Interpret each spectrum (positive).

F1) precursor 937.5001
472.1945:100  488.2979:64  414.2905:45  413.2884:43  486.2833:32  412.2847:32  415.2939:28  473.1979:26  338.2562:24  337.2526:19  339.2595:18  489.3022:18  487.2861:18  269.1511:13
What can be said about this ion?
Not annotated. Eluted at 7.3 min.

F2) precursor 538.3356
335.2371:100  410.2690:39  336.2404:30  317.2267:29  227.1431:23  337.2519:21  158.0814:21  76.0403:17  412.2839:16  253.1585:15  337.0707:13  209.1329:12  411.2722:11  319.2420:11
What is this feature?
C29H48NO8+; most likely C29H47NO8 as [M+H]+. No structure assigned. Eluted at 7.3 min.

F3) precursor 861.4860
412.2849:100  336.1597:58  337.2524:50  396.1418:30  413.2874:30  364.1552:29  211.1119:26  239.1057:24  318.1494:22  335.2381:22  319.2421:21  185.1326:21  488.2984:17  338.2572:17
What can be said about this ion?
Unknown. Eluted at 7.3 min.

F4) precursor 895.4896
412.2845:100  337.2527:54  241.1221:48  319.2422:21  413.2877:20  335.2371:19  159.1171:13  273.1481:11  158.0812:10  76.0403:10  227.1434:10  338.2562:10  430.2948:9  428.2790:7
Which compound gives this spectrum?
By mass alone: 159.1171 C12H15+, 76.0403 C2H6NO2+. Eluted at 7.3 min.

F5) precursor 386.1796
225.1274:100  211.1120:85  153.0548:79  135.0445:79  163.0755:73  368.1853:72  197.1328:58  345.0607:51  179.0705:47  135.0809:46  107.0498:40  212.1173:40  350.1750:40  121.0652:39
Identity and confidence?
Best ion formula, uncertain: C16H29NNaO8+. Another ion of the same compound would help confirm this. Eluted at 7.3 min.
Assigned peaks: 107.0498 C7H7O+ | 121.0652 C8H9O+ | 135.0445 C8H7O2+ | 135.0809 C9H11O+ | 153.0548 C8H9O3+ | 163.0755 C10H11O2+ | 179.0705 C10H11O3+ | 197.1328 C15H17+ | 211.1120 C15H15O+

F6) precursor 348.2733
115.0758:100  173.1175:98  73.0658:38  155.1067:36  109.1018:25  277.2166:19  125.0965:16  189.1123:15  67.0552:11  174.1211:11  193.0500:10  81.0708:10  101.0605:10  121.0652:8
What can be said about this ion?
Best ion formula, uncertain: C18H38NO5+. Eluted at 7.3 min.
Assigned peaks: 67.0552 C5H7+ | 73.0658 C4H9O+ | 81.0708 C6H9+ | 101.0605 C5H9O2+ | 109.1018 C8H13+ | 115.0758 C6H11O2+ | 121.0652 C8H9O+ | 125.0965 C8H13O+ | 155.1067 C9H15O2+ | 173.1175 C9H17O3+ | 189.1123 C9H17O4+ | 277.2166 C18H29O2+

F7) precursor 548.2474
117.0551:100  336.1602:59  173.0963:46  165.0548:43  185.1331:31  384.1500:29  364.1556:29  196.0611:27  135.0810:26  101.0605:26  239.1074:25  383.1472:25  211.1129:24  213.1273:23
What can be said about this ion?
By mass alone: 135.0810 C9H11O+, 117.0551 C5H9O3+, 101.0605 C5H9O2+. Eluted at 7.4 min.

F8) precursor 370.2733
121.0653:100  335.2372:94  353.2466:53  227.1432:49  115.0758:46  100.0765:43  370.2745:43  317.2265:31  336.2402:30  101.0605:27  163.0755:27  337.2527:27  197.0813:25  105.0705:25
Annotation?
C24H36NO2+; most likely C24H39NO4 as [M+H-2H2O]+. No structure assigned. Eluted at 7.4 min.
Assigned peaks: 100.0765 C5H10NO+ | 101.0605 C5H9O2+ | 105.0705 C8H9+ | 115.0758 C6H11O2+ | 121.0653 C8H9O+ | 163.0755 C10H11O2+ | 227.1432 C16H19O+ | 317.2265 C24H29+ | 335.2372 C24H31O+ | 370.2745 precursor

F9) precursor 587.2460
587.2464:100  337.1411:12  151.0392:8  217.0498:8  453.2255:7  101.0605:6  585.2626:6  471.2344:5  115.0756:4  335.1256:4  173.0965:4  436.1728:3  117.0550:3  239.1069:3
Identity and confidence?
Best ion formula, uncertain: C29H40NaO11+. Eluted at 7.4 min.
Assigned peaks: 101.0605 C5H9O2+ | 115.0756 C6H11O2+ | 117.0550 C5H9O3+ | 151.0392 C8H7O3+ | 173.0965 C12H13O+ | 217.0498 C12H9O4+ | 239.1069 C16H15O2+ | 335.1256 C19H20NaO4+ | 337.1411 C19H22NaO4+ | 453.2255 C25H34NaO6+ | 587.2464 precursor

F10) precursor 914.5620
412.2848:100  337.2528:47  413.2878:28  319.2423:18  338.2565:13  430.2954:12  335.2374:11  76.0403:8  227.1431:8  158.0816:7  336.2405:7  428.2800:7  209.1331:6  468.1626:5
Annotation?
By mass alone: 158.0816 C7H12NO3+, 76.0403 C2H6NO2+. Eluted at 7.4 min.

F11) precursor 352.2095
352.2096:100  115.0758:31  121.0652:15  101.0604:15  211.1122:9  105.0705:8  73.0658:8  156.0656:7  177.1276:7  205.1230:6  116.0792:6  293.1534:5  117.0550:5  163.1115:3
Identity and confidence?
C17H31NNaO5+; most likely C17H31NO5 as [M+Na]+. No structure assigned. Another ion of the same compound would help confirm this. Eluted at 7.5 min.
Assigned peaks: 73.0658 C4H9O+ | 101.0604 C5H9O2+ | 105.0705 C8H9+ | 115.0758 C6H11O2+ | 117.0550 C5H9O3+ | 121.0652 C8H9O+ | 156.0656 C7H10NO3+ | 163.1115 C11H15O+ | 177.1276 C12H17O+ | 211.1122 C15H15O+ | 352.2096 precursor

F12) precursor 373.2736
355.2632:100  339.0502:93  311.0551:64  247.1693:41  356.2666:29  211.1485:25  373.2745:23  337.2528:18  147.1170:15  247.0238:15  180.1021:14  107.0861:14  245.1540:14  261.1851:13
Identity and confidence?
Best ion formula, uncertain: C24H37O3+. May be an in-source fragment. Eluted at 7.5 min.
Assigned peaks: 107.0861 C8H11+ | 147.1170 C11H15+ | 211.1485 C16H19+ | 245.1540 C16H21O2+ | 247.1693 C16H23O2+ | 261.1851 C17H25O2+ | 337.2528 C24H33O+ | 355.2632 C24H35O2+ | 373.2745 precursor

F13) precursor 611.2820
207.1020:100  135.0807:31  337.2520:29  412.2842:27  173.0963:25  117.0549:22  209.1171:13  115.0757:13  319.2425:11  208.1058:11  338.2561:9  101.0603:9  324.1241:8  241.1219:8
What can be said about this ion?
By mass alone: 117.0549 C5H9O3+, 115.0757 C6H11O2+, 101.0603 C5H9O2+. Eluted at 7.6 min.

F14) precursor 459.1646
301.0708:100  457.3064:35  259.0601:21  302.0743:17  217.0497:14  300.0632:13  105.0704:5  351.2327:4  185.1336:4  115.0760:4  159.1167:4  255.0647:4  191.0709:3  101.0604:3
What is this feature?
C24H27O9+; most likely C24H26O9 as [M+H]+. No structure assigned. Eluted at 7.6 min.
Assigned peaks: 105.0704 C8H9+ | 115.0760 C6H11O2+ | 185.1336 C14H17+ | 217.0497 C12H9O4+ | 259.0601 C14H11O5+ | 300.0632 C16H12O6+• | 301.0708 C16H13O6+

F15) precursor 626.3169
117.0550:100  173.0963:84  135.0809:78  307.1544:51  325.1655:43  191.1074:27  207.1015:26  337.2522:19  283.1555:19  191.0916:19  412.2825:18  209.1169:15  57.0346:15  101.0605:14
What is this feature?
Ranked ion formulas (unconfirmed): C31H48NO12+ (score 0.60, explains 88%). If C31H48NO12+: assigned ions: 325.1655 C17H25O6+, 307.1544 C17H23O5+, 283.1555 C15H23O5+, 207.1015 C12H15O3+, 191.1074 C12H15O2+, 191.0916 C8H15O5+, 173.0963 C12H13O+, 135.0809 C9H11O+, 117.0550 C5H9O3+, 101.0605 C5H9O2+, 57.0346 C3H5O+. Eluted at 7.6 min.

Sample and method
Source: Fusarium fujikuroi
Instrument: Q Exactive
Sample: treatment: conditioned medium of R. solanacearum ΔrmyA mutant (no ralsolamycin); medium: low-nitrogen ICI medium (6 mM NH4NO3); material: culture extract
Title: Fusarium
Repository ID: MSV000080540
